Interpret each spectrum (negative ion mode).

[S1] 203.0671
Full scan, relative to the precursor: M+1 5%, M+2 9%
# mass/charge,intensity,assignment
72.0452,30,C3H6NO- (C4H5NO4 lost)
73.0292,31,C3H5O2- (C4H6N2O3 lost)
79.9572,32,
87.0086,24,C3H3O3- (C4H8N2O2 lost)
98.0246,96,C4H4NO2- (C3H7NO3 lost)
100.0403,60,C4H6NO2- (C3H5NO3 lost)
102.0559,94,C4H8NO2- (C3H3NO3 lost)
106.0423,26,
107.0502,59,
112.0402,31,C5H6NO2- (C2H5NO3 lost)
113.0356,100,C4H5N2O2- (C3H6O3 lost)
114.0196,24,C4H4NO3- (C3H7NO2 lost)
114.0924,25,
128.0352,30,C5H6NO3- (C2H5NO2 lost)
Annotation?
Ion formula probably C7H11N2O5-. Elutes at 13.3 min. CE 77.
Candidates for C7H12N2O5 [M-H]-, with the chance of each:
  2-[(2-acetamidoacetyl)amino]-3-hydroxypropanoic acid, CC(=O)NCC(=O)NC(CO)C(=O)O (7%)
  2-[[(2S)-2-acetamido-3-hydroxypropanoyl]amino]acetic acid, CC(=O)NC(CO)C(=O)NCC(=O)O (6%)
  none of these (87%)

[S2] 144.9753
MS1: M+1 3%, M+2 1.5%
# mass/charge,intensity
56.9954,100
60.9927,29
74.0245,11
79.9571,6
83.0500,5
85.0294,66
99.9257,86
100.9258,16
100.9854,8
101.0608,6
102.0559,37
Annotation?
Unassigned. Elutes at 13.6 min. CE 77.

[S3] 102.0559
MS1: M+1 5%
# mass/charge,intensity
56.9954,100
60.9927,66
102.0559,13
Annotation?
C4H8NO2-; most likely C4H9NO2 as [M-H]-. No structure assigned. Much of the strong signal is not assigned to this ion. Elutes at 13.6 min. CE 77.

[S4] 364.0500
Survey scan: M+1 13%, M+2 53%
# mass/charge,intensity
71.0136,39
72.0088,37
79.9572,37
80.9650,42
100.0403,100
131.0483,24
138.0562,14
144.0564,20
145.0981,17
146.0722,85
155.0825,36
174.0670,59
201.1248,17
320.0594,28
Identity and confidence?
Precursor loses CO2 to 320.0594. By mass alone: 155.0825 C7H11N2O2-, 146.0722 C8H8N3-, 145.0981 C6H13N2O2-, 144.0564 C8H6N3-, 138.0562 C7H8NO2-, 100.0403 C4H6NO2-, 72.0088 C2H2NO2-, 71.0136 C3H3O2-. Elutes at 13.5 min. CE 77.

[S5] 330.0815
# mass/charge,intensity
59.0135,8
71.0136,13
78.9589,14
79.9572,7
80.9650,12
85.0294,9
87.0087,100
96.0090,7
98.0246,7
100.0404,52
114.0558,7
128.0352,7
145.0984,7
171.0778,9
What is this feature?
Candidate ion formulas, none certain: C17H16NO4S-, score 0.08. By mass alone: 128.0352 C5H6NO3-, 114.0558 C5H8NO2-, 100.0404 C4H6NO2-, 98.0246 C4H4NO2-, 96.0090 C4H2NO2-, 87.0087 C3H3O3-, 85.0294 C4H5O2-, 71.0136 C3H3O2-, 59.0135 C2H3O2-. Elutes at 13.4 min. CE 77.

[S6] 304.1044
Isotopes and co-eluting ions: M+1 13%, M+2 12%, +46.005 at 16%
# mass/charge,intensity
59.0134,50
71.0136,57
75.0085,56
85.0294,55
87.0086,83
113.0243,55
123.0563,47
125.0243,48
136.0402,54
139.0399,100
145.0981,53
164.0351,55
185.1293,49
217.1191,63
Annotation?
By mass alone: 145.0981 C6H13N2O2-, 139.0399 C7H7O3-, 125.0243 C6H5O3-, 123.0563 C6H7N2O-, 113.0243 C5H5O3-, 87.0086 C3H3O3-, 85.0294 C4H5O2-, 75.0085 C2H3O3-, 71.0136 C3H3O2-, 59.0134 C2H3O2-. Elutes at 13.2 min. CE 77.

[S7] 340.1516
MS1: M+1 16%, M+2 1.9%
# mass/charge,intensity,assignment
59.0135,5,C2H3O2-
71.0135,6,C3H3O2-
80.0504,8,C5H6N-
85.0293,4,C4H5O2-
108.0454,55,C6H6NO-
151.0512,100,C7H7N2O2- (C8H15NO4 lost)
152.0549,7,
179.0561,5,C6H11O6- (C9H11N3 lost)
340.1512,36,precursor
Annotation?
Ion formula probably C15H22N3O6-. Elutes at 13.6 min. CE 77.

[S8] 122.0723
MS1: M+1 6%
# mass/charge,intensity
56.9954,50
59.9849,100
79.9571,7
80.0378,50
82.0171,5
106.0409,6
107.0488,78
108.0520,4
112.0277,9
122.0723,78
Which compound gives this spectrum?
C6H8N3-; most likely C6H9N3 as [M-H]-. No structure assigned. Elutes at 13.5 min. CE 77.

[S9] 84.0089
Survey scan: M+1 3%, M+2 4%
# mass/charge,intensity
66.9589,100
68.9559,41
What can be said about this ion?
Ion formula probably C3H2NO2-. Elutes at 13.5 min. CE 77.

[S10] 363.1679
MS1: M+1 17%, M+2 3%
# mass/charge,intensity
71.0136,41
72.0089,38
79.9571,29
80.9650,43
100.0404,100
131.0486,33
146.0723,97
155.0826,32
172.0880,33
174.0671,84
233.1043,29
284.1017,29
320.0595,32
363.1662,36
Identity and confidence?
Candidate ion formulas, none certain: C17H23N4O5-, score 0.11. By mass alone: 172.0880 C10H10N3-, 155.0826 C7H11N2O2-, 146.0723 C8H8N3-, 100.0404 C4H6NO2-, 72.0089 C2H2NO2-, 71.0136 C3H3O2-. Elutes at 13.6 min. CE 77.

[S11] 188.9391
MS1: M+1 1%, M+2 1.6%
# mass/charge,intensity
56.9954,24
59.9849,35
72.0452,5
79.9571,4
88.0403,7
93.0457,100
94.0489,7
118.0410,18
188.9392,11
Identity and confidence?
Unknown. Elutes at 13.6 min. CE 77.

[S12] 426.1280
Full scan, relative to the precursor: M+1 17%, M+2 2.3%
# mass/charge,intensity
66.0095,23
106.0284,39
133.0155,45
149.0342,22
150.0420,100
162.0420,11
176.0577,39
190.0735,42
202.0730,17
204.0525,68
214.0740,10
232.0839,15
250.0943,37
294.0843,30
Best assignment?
Candidate ion formulas, none certain: C17H24N5O4S2-, score 0.13. Precursor loses C5H8O4 to 294.0843. By mass alone: 162.0420 C6H4N5O-. Elutes at 13.4 min. CE 77.

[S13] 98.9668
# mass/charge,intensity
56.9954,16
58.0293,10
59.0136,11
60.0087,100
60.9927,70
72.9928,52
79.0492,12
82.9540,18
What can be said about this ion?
Unassigned. Elutes at 13.5 min. CE 77.

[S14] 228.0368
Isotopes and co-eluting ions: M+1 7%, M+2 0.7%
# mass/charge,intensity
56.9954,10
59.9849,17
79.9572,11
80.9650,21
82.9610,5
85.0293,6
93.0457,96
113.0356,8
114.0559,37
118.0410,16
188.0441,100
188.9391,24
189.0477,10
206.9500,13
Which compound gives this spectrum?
No confident match or formula. Elutes at 13.7 min. CE 77.

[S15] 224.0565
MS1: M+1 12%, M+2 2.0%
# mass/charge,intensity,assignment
79.9572,16,
80.9650,100,
83.0501,17,C5H7O- (C5H3NO4 lost)
85.0294,12,C4H5O2- (C6H5NO3 lost)
94.0297,69,C5H4NO- (C5H6O4 lost)
108.0454,29,C6H6NO- (C4H4O4 lost)
113.0244,9,C5H5O3- (C5H5NO2 lost)
128.0351,11,C5H6NO3- (C5H4O2 lost)
134.0611,18,C8H8NO- (C2H2O4 lost)
136.0769,57,C8H10NO- (C2O4 lost)
136.0879,10,
156.9431,10,
180.0663,27,C9H10NO3- (CO2 lost)
224.0560,9,precursor
What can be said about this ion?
C10H10NO5-; most likely C10H11NO5 as [M-H]-. No structure assigned. Elutes at 13.7 min. CE 77.

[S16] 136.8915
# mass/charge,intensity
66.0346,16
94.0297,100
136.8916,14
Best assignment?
Not annotated. Elutes at 13.4 min. CE 77.

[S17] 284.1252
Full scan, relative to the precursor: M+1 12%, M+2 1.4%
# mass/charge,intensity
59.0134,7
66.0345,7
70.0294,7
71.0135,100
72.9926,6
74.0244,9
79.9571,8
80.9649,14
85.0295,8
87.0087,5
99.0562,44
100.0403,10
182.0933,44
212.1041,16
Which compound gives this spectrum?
Candidate ion formulas, none certain: C12H18N3O5-, score 0.69. The first would be C12H19N3O5 as [M-H]-. Under C12H18N3O5-: peaks explained: 212.1041 C9H14N3O3-, 182.0933 C8H12N3O2-, 100.0403 C4H6NO2-, 99.0562 C4H7N2O-, 87.0087 C3H3O3-, 85.0295 C4H5O2-, 74.0244 C2H4NO2-, 72.9926 C2HO3-, 71.0135 C3H3O2-, 70.0294 C3H4NO-, 66.0345 C4H4N-, 59.0134 C2H3O2-. Elutes at 13.7 min. CE 77.

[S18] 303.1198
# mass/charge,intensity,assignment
58.0294,45,C2H4NO-
71.0135,67,C3H3O2-
87.0087,83,C3H3O3-
96.0090,83,C4H2NO2-
98.0247,51,C4H4NO2-
100.0403,65,C4H6NO2-
144.0454,68,C9H6NO- (C3H13NO6 lost)
145.0983,52,C6H13N2O2- (C6H6O5 lost)
178.0508,55,C9H8NO3- (C3H11NO4 lost)
181.0980,52,C9H13N2O2- (C3H6O5 lost)
187.0723,100,C7H11N2O4- (C5H8O3 lost)
215.1034,66,C9H15N2O4- (C3H4O3 lost)
225.0878,67,C10H13N2O4- (C2H6O3 lost)
226.0721,55,C10H12NO5- (C2H7NO2 lost)
Which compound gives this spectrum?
Ion formula probably C12H19N2O7-. The spectrum may be mixed. Elutes at 13.5 min. CE 77.

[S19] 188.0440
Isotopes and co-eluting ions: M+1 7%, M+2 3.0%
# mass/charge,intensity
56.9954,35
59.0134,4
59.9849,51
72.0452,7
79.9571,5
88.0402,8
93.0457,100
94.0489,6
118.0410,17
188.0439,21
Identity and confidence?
By mass alone: 118.0410 C6H4N3-, 93.0457 C5H5N2-, 72.0452 C3H6NO-. Elutes at 13.5 min. CE 77.

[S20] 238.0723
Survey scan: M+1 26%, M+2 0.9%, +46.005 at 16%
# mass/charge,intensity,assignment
66.0346,7,C4H4N- (C7H8O5 lost)
80.9650,4,
94.0297,100,C5H4NO- (C6H8O4 lost)
95.0330,6,
Which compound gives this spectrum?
C11H12NO5-; most likely C11H13NO5 as [M-H]-. No structure assigned. Elutes at 13.4 min. CE 77.

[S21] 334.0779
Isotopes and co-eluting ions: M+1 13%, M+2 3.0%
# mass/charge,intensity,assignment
59.9849,9,
71.0137,8,C3H3O2-
79.9572,36,
80.9650,31,
94.0297,48,C5H4NO-
110.0246,100,C5H4NO2-
125.0243,14,C6H5O3-
133.0156,10,
169.0140,10,C7H5O5- (C4H8N5NaO lost)
182.0458,11,C8H8NO4- (C3H5N4NaO2 lost)
188.9393,15,
198.0398,12,
206.9502,11,
307.0916,9,
What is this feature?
C11H13N5NaO6-; most likely C11H15N5O6 as [M+Na-2H]-. No structure assigned. Another ion of the same compound would help confirm this. Elutes at 13.3 min. CE 77.

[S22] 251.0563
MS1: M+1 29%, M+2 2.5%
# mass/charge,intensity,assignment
71.0135,19,C3H3O2- (C9H8O4 lost)
72.9928,14,C2HO3- (C10H10O3 lost)
79.9572,22,
80.9651,30,
85.0294,18,C4H5O2- (C8H6O4 lost)
88.0403,39,
101.0241,12,C4H5O3- (C8H6O3 lost)
122.0611,16,
138.0672,17,
147.0451,16,C9H7O2- (C3H4O4 lost)
148.0530,100,C9H8O2-•
151.0400,23,C8H7O3- (C4H4O3 lost)
163.0765,13,C10H11O2- (C2O4 lost)
192.0428,45,C10H8O4-•
Best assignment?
Ion formula probably C12H11O6-. Elutes at 13.4 min. CE 77.
Candidates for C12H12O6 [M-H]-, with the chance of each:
  Leptosphaerin K, COc1cc(O)c2c(c1C)C(C)(C(=O)O)OC2=O (4%)
  COc1cc2c(cc1OC)C(=O)OC(C(=O)O)C2 (4%)
  COc1cc2c(cc1OC)C(C(=O)O)(C(=O)O)C2 (4%)
  none of these (88%)

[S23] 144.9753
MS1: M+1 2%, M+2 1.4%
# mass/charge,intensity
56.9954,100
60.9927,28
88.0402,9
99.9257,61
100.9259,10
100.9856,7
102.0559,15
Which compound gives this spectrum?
No annotation. Elutes at 13.3 min. CE 77.

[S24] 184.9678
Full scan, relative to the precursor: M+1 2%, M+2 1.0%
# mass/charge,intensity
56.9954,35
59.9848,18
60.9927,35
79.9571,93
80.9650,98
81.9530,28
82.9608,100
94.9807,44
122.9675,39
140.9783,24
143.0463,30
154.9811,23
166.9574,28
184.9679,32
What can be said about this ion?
Precursor loses H2O to 166.9574, CO2 to 140.9783. Elutes at 13.6 min. CE 77.

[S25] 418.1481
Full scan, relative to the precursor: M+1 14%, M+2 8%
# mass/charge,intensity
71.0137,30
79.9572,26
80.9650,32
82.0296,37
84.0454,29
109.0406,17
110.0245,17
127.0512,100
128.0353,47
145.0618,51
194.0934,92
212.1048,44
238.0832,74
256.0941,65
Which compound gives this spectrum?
Candidate ion formulas, none certain: C17H28N3O5S2-, score 0.22. Precursor loses C6H10O5 to 256.0941. By mass alone: 145.0618 C5H9N2O3-, 128.0353 C5H6NO3-, 127.0512 C5H7N2O2-, 110.0245 C5H4NO2-, 109.0406 C5H5N2O-, 84.0454 C4H6NO-, 82.0296 C4H4NO-, 71.0137 C3H3O2-. Elutes at 13.6 min. CE 77.

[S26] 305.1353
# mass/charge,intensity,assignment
59.0135,54,C2H3O2-
71.0136,56,C3H3O2-
75.0085,70,C2H3O3-
85.0294,70,C4H5O2-
87.0086,69,C3H3O3-
89.0243,45,C3H5O3-
113.0244,46,C5H5O3- (C7H16N2O4 lost)
125.0243,48,C6H5O3- (C6H16N2O4 lost)
139.0399,100,C7H7O3- (C5H14N2O4 lost)
141.0193,44,C6H5O4- (C6H16N2O3 lost)
164.0351,39,C8H6NO3- (C4H15NO4 lost)
185.1292,48,C9H17N2O2- (C3H4O5 lost)
203.1034,41,C8H15N2O4- (C4H6O3 lost)
217.1190,49,C9H17N2O4- (C3H4O3 lost)
What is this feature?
C12H21N2O7-; most likely C12H22N2O7 as [M-H]-. No structure assigned. A better scan would help confirm this. The spectrum may be mixed. Elutes at 13.2 min. CE 77.

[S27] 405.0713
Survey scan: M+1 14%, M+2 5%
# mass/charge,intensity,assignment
59.0135,13,C2H3O2-
71.0135,16,C3H3O2-
79.9572,11,
80.9650,100,HO3S-
85.0295,8,C4H5O2-
89.0244,17,C3H5O3-
101.0243,12,C4H5O3-
113.0244,7,C5H5O3-
114.0563,6,
116.9282,5,
119.0346,5,C4H7O4-
128.0352,5,
153.0556,8,C8H9O3-
387.0609,5,C12H19O12S- (H2O lost)
What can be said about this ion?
Ion formula probably C12H21O13S-. Another ion of the same compound would help confirm this. Elutes at 13.5 min. CE 77.

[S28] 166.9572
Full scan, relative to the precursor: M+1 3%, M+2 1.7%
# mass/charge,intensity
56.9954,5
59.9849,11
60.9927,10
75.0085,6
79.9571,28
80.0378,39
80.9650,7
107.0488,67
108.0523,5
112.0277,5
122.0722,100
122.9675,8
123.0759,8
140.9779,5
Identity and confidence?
Not annotated. Elutes at 13.5 min. CE 77.

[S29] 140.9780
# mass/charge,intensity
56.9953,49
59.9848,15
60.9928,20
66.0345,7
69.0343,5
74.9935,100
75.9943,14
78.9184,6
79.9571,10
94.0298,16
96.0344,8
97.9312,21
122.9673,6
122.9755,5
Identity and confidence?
Unknown. Elutes at 13.6 min. CE 77.

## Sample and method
Organism listed for the study: Mus musculus
MS platform: Thermo Q Exactive Orbitrap
Study design: Germ-free NOD mice were colonized with stool microbiota from human trial participants who did or did not respond to short-chain fatty acid biotherapy. Stool metabolomes of the pups were compared between mice receiving responder and non-responder microbiota.
Sample: material: Feces; chromatography: HILIC; Merck SeQuant ZIC-pHILIC (150 x 2.1mm,5um)
Project: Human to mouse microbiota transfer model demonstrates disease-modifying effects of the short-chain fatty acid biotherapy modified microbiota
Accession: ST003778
